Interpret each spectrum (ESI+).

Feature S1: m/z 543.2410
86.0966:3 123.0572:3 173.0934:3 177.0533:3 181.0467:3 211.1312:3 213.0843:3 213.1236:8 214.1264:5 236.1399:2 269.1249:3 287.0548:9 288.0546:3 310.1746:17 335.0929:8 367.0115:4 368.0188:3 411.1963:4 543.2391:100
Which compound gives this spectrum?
Losses from the precursor: C5H8O4 to 411.1963. Fragments with one fitting formula: 86.0966 C5H12N+. RT = 3.0 min

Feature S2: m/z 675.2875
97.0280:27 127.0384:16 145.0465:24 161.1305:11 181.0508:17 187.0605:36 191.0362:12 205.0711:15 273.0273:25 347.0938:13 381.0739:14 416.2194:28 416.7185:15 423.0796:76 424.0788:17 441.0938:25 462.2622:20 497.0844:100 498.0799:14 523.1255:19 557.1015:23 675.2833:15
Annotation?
Fragments with one fitting formula: 127.0384 C6H7O3+, 97.0280 C5H5O2+. RT = 4.2 min

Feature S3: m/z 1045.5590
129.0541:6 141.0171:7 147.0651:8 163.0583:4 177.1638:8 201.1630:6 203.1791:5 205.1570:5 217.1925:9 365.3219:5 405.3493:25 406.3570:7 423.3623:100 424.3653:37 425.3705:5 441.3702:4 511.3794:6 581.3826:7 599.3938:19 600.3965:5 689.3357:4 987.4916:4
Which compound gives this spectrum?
Likely formula C52H84O21 ([M+H]+, ion C52H85O21+). RT = 5.3 min

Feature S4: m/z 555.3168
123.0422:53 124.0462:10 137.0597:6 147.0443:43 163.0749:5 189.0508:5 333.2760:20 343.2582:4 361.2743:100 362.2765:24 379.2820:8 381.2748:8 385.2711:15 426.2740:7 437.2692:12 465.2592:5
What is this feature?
Ion formula C29H47O10+; adduct and structure open. Another ion of the same compound would help confirm this. RT = 6.1 min

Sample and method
Species: Mus musculus
Instrument: maXis
Study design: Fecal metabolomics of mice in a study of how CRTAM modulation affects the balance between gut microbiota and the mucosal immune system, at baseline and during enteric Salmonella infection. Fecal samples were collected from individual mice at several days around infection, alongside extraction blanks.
Time: day 0
Material: feces
Sex: male
Method: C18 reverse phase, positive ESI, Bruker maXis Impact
Treatment: Salmonella infection
Health: healthy
Extract: 50% methanol
Data set: SEED - Mouse Fecal Samples
MassIVE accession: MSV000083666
